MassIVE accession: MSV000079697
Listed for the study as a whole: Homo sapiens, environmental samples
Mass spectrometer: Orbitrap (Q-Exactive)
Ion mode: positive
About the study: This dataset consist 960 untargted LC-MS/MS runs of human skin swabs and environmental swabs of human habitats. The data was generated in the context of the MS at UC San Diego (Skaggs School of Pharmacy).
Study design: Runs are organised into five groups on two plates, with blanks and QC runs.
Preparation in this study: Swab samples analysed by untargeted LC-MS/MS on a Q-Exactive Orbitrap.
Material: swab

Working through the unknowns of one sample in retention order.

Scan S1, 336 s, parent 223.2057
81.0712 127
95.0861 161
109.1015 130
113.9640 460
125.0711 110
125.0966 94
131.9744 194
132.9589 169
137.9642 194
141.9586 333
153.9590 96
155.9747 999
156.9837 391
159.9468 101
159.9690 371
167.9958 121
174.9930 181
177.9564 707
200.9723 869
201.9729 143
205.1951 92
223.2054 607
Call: Likely formula C15H26O ([M+H]+, ion C15H27O+). Some main peaks are unassigned, so the spectrum may be mixed.

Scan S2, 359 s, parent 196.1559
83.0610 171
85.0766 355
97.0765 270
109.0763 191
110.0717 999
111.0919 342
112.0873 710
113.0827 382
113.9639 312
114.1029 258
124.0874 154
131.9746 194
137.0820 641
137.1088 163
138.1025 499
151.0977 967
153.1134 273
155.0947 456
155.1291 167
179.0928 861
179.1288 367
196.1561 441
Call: Best ion formula, uncertain: C9H18N5+.
Peaks:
83.0610 C4H7N2+
85.0766 C4H9N2+
97.0765 C5H9N2+ (loss of C4H9N3)
109.0763 C6H9N2+ (loss of C3H9N3)
110.0717 C5H8N3+ (loss of C4H10N2)
111.0919 C6H11N2+ (loss of C3H7N3)
112.0873 C5H10N3+ (loss of C4H8N2)
113.0827 C4H9N4+ (loss of C5H9N)
114.1029 C5H12N3+ (loss of C4H6N2)
124.0874 C6H10N3+ (loss of C3H8N2)
137.0820 C6H9N4+ (loss of C3H9N)
137.1088 C8H13N2+ (loss of CH5N3)
138.1025 C7H12N3+ (loss of C2H6N2)
151.0977 C7H11N4+ (loss of C2H7N)
153.1134 C7H13N4+ (loss of C2H5N)
155.1291 C7H15N4+ (loss of C2H3N)
179.1288 C9H15N4+ (loss of NH3)
196.1561 precursor

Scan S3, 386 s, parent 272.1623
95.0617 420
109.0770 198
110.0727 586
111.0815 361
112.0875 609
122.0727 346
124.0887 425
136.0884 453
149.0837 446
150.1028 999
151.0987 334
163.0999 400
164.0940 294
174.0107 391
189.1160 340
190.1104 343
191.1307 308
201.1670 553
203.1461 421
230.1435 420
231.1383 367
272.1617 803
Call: Low-mass fragments fit 150.1028 C8H12N3+, 111.0815 C7H11O+, 109.0770 C6H9N2+.

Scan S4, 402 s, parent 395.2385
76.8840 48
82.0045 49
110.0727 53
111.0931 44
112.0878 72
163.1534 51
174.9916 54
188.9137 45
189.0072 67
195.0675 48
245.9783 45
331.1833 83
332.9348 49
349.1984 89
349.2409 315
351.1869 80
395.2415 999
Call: Best ion formula, uncertain: C20H36NaO6+. A better scan would help confirm this.

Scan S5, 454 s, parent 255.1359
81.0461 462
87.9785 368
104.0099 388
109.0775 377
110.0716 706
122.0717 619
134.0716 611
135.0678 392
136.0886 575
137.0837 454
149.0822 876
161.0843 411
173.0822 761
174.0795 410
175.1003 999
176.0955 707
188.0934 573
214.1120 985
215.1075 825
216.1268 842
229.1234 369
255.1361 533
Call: Losses from the precursor: C6H10O4 to 109.0775. Low-mass fragments fit 134.0716 C7H8N3+, 122.0717 C6H8N3+, 110.0716 C5H8N3+.

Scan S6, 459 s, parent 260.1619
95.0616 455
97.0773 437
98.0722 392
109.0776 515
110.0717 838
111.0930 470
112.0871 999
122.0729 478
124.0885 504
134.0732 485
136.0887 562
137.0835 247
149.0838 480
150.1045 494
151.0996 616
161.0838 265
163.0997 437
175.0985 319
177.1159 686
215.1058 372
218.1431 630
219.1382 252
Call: Losses from the precursor: C2H7N to 215.1058. Low-mass fragments fit 112.0871 C5H10N3+, 110.0717 C5H8N3+.
